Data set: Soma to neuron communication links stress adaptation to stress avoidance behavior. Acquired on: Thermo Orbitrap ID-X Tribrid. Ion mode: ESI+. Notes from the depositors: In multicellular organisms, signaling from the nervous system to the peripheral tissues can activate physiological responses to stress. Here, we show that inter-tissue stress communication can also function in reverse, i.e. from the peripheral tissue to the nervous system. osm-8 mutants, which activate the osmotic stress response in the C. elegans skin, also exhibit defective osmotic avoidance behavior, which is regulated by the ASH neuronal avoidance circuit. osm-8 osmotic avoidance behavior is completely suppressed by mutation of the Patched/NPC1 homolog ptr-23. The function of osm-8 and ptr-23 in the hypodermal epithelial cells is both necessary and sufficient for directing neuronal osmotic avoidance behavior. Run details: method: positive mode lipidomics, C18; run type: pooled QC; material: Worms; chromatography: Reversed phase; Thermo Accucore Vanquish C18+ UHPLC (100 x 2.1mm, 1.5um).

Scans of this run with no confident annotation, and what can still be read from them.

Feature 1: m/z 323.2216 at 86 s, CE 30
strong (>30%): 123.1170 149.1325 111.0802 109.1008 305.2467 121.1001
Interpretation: Tentative composition C19H31O4+. The spectrum may be mixed.
Peak formulas, by exact mass: 149.1325: C11H17+ loss of C8H14O4; 123.1170: C9H15+; 121.1001: C9H13+; 111.0802: C7H11O+; 109.1008: C8H13+
Possible structures for C19H30O4 [M+H]+ (probability): CC(C)=CCCC(C)=CCCC(C)=CCOC(=O)CCC(=O)O: 22%; none of these: 78%

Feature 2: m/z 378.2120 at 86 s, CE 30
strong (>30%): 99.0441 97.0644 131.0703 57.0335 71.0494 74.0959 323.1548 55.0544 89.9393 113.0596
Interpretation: Ion formula C17H32NO8+; adduct and structure open. A better scan would help confirm this.
Peak formulas, by exact mass: 131.0703: C6H11O3+; 113.0596: C6H9O2+; 99.0441: C5H7O2+; 97.0644: C6H9O+; 71.0494: C4H7O+; 57.0335: C3H5O+; 55.0544: C4H7+

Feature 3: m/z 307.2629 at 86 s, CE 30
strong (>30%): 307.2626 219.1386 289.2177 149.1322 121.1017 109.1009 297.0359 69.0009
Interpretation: Ion formula C20H35O2+; adduct and structure open. A better scan would help confirm this. Much of the strong signal is not assigned to this ion. The spectrum may be mixed.

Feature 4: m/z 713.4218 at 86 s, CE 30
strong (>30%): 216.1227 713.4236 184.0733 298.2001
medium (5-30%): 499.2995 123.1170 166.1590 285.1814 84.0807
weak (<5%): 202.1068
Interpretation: Small ions: 166.1590 C11H20N+, 123.1170 C9H15+, 84.0807 C5H10N+.

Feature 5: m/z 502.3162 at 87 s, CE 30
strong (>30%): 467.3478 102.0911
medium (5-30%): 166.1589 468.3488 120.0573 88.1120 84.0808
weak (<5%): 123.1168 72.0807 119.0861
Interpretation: Small ions: 166.1589 C11H20N+, 102.0911 C5H12NO+, 88.1120 C5H14N+, 84.0808 C5H10N+. The spectrum may be mixed.

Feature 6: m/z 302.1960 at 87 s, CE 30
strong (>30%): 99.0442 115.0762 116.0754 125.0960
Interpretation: Tentative composition C15H28NO5+.
Peak formulas, by exact mass: 125.0960: C8H13O+ loss of C7H15NO4; 99.0442: C5H7O2+

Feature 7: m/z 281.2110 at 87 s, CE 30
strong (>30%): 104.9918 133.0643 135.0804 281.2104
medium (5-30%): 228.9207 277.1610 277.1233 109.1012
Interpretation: Tentative composition C17H29O3+. A better scan would help confirm this. The spectrum may be mixed.

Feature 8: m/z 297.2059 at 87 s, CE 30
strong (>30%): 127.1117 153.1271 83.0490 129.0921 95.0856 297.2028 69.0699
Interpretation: Tentative composition C17H29O4+. The spectrum may be mixed.
Peak formulas, by exact mass: 297.2028: C17H29O4+ precursor; 153.1271: C10H17O+ loss of C7H12O3; 127.1117: C8H15O+ loss of C9H14O3; 95.0856: C7H11+; 83.0490: C5H7O+; 69.0699: C5H9+
Possible structures for C17H28O4 [M+H]+ (probability): 10-Deoxymethynolide, CCC1OC(=O)C(C)C(O)C(C)CC(C)C(=O)C=CC1C: 16%; none of these: 84%
